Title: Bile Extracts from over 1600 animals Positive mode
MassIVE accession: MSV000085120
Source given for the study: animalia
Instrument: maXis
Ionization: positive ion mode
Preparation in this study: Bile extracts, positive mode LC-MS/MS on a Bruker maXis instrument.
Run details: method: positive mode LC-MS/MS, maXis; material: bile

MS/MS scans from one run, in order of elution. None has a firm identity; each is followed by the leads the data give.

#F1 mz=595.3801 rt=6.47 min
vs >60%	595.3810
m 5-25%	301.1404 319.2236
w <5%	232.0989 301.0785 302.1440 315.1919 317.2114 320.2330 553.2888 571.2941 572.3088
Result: [M+Na]+ of C31H56O9; best candidate, uncertain: CCCCCCCCCc1ccc(OCCOCCOCCOCCOCCOCCOCCOCCO)cc1. Another ion of the same compound would help confirm this.
Assigned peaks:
595.3810 precursor
317.2114 C20H29O3+

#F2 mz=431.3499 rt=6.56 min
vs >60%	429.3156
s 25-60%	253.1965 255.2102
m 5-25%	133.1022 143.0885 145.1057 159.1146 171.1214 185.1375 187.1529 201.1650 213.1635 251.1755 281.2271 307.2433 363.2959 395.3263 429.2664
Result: Ion formula probably C28H47O3+. Some main peaks are unassigned, so the spectrum may be mixed.

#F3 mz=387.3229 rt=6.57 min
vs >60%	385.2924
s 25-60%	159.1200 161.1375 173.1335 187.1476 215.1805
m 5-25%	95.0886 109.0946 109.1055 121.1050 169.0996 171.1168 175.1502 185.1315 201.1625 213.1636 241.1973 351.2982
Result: Ion formula probably C26H43O2+. A better scan would help confirm this. Some main peaks are unassigned, so the spectrum may be mixed.

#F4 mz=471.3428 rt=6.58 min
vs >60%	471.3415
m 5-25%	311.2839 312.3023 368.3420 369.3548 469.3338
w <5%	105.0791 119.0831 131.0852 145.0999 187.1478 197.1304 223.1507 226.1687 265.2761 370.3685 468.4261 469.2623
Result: Ion formula probably C30H47O4+. A better scan would help confirm this.

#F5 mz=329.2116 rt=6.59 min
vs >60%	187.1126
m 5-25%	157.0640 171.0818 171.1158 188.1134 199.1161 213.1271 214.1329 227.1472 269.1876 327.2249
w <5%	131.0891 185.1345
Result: [M+H]+ of C21H28O3; best candidate, uncertain: methyl 7-oxodehydroabietate, COC(=O)C1(C)CCCC2(C)c3ccc(C(C)C)cc3C(=O)CC12. Likely class: Prenol lipids.
Assigned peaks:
269.1876 C19H25O+
213.1271 C15H17O+
187.1126 C13H15O+
171.1158 C13H15+
171.0818 C12H11O+
157.0640 C11H9O+
Possible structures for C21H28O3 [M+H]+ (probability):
0.51 methyl 7-oxodehydroabietate, COC(=O)C1(C)CCCC2(C)c3ccc(C(C)C)cc3C(=O)CC12
0.04 Cc1c(C(C)C)ccc2c1C(=O)CC1C(C)(C(=O)O)CCCC21C
0.45 none of these

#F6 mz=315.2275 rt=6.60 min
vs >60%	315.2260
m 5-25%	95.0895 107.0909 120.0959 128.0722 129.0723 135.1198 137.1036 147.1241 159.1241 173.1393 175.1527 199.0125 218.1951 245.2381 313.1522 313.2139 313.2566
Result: Ion formula probably C19H32NaO2+. Another ion of the same compound would help confirm this.

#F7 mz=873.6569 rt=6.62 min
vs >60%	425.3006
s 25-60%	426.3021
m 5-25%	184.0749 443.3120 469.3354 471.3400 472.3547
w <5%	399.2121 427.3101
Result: Ion formula probably C54H90NaO7+. Another ion of the same compound would help confirm this.
Assigned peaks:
471.3400 C28H48NaO4+

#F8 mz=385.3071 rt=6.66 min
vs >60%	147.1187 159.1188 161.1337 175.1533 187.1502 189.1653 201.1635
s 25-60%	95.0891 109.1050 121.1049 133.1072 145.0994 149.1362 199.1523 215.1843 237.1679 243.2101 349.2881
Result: Ion formula probably C26H41O2+. Some main peaks are unassigned, so the spectrum may be mixed.

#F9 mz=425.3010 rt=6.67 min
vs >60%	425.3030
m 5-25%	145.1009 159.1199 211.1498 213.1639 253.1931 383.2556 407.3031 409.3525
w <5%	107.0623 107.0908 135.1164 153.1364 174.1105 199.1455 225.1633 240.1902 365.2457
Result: Composition C26H42NaO3+; not identified further. Another ion of the same compound would help confirm this.

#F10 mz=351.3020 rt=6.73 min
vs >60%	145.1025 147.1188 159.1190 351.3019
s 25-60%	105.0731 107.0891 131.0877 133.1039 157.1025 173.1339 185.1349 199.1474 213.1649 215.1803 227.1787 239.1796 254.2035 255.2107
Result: Composition C26H39+; not identified further.

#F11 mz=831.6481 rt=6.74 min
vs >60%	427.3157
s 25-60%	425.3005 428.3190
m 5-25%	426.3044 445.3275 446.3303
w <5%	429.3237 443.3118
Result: Ion formula probably C52H88NaO6+.
Assigned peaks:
427.3157 C26H44NaO3+

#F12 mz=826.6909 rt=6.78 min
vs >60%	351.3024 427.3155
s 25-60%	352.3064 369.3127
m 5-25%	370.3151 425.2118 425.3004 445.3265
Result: Ion formula probably C52H92NO6+. Another ion of the same compound would help confirm this.
Assigned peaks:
445.3265 C28H45O4+
425.3004 C28H41O3+
369.3127 C26H41O+
351.3024 C26H39+

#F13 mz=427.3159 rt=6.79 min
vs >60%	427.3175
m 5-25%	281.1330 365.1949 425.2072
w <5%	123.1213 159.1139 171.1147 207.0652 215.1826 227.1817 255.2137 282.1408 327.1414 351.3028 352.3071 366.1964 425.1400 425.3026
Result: Ion formula probably C28H43O3+. A better scan would help confirm this.

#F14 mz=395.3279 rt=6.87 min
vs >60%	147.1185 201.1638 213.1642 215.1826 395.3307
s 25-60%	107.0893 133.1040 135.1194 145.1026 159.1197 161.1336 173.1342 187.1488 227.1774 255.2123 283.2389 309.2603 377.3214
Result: Ion formula probably C28H43O+. Another ion of the same compound would help confirm this.

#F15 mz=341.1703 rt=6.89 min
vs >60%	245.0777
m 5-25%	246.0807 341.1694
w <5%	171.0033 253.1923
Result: C19H26NaO4+; most likely C19H26O4 as [M+Na]+. No structure assigned.
Assigned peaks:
341.1694 precursor
245.0777 C12H14NaO4+
Possible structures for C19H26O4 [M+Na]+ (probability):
0.42 CCCCOC(=O)c1ccccc1C(=O)OC1(C)CCCCC1
0.11 CC(C)COC(=O)c1ccccc1C(=O)OC1(C)CCCCC1
0.07 CCCCOC(=O)c1ccccc1C(=O)OC(C)C1CCCC1
0.40 none of these

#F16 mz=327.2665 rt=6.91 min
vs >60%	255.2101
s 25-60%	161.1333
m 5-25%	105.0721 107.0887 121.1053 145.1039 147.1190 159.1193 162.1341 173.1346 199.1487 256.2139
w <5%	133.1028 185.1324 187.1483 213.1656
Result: Tentative formulas, best first: C23H35O+, score 0.81. If C23H35O+: assigned ions: 255.2101 C19H27+, 199.1487 C15H19+, 187.1483 C14H19+, 185.1324 C14H17+, 161.1333 C12H17+.

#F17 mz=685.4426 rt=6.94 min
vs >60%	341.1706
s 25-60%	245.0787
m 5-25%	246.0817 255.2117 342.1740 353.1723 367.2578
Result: Tentative formulas, best first: C37H66O9P+, score 0.17.

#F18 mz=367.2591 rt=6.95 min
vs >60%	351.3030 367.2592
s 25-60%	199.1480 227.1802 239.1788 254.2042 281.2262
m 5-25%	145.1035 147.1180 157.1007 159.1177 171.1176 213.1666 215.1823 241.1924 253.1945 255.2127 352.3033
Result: Ion formula probably C25H35O2+. This spectrum alone may not be enough to confirm it.
Assigned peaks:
367.2592 precursor
281.2262 C21H29+
255.2127 C19H27+
253.1945 C19H25+
241.1924 C18H25+
239.1788 C18H23+
227.1802 C17H23+
199.1480 C15H19+
171.1176 C13H15+
159.1177 C12H15+
157.1007 C12H13+
147.1180 C11H15+

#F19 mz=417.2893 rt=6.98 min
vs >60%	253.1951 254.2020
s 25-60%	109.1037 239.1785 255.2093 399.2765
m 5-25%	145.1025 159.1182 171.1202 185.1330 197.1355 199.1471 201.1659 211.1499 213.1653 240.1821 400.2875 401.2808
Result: Ion formula probably C28H37N2O+.
Assigned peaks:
399.2765 C28H35N2+
255.2093 C19H27+
253.1951 C19H25+
239.1785 C18H23+
213.1653 C16H21+
199.1471 C15H19+
185.1330 C14H17+
145.1025 C11H13+
Possible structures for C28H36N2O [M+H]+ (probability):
0.05 CC12CCC(O)CC1=CCC1C2CCC2(C)C(c3cnc(-c4ccccc4)[nH]3)CCC12
0.05 CC12CCC(O)CC1=CCC1C2CCC2(C)C(c3ccnn3-c3ccccc3)CCC12
0.04 Cc1cc2ncn(C3=CCC4C5CC=C6CC(O)CCC6(C)C5CCC34C)c2cc1C
0.86 none of these

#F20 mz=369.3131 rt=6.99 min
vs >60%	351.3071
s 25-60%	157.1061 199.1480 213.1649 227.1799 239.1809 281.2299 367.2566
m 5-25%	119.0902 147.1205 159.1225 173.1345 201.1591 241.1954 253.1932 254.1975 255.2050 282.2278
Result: Ion formula probably C26H41O+. Another ion of the same compound would help confirm this.
Assigned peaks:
351.3071 C26H39+
253.1932 C19H25+
241.1954 C18H25+
239.1809 C18H23+
227.1799 C17H23+
213.1649 C16H21+
199.1480 C15H19+

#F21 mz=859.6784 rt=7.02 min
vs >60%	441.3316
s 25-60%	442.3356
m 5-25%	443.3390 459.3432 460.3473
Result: Ion formula probably C54H92NaO6+. Likely class: Steroids and steroid derivatives.

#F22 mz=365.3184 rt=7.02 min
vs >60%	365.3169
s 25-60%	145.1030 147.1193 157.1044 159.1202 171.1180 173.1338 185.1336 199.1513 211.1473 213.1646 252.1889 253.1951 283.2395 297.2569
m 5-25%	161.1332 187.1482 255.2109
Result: Ion formula probably C27H41+. Another ion of the same compound would help confirm this.
Assigned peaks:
365.3169 precursor
297.2569 C22H33+
283.2395 C21H31+
255.2109 C19H27+
253.1951 C19H25+
213.1646 C16H21+
211.1473 C16H19+
187.1482 C14H19+
185.1336 C14H17+
173.1338 C13H17+
171.1180 C13H15+
161.1332 C12H17+

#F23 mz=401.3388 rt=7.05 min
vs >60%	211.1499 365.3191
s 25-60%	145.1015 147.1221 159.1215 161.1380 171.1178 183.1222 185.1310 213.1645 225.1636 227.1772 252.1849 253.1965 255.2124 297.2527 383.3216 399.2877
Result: Composition C27H45O2+; not identified further. Some main peaks are unassigned, so the spectrum may be mixed.

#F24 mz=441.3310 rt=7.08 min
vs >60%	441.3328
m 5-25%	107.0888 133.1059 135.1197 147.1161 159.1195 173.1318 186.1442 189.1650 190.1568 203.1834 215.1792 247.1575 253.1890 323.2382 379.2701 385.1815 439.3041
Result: Ion formula probably C29H45O3+. A better scan would help confirm this.

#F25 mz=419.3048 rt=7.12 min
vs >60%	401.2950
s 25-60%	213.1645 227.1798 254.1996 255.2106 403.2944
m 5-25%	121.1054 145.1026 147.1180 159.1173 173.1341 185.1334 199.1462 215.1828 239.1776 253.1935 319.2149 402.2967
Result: Losses from the precursor: H2O to 401.2950. Fragments with one fitting formula: 159.1173 C12H15+.
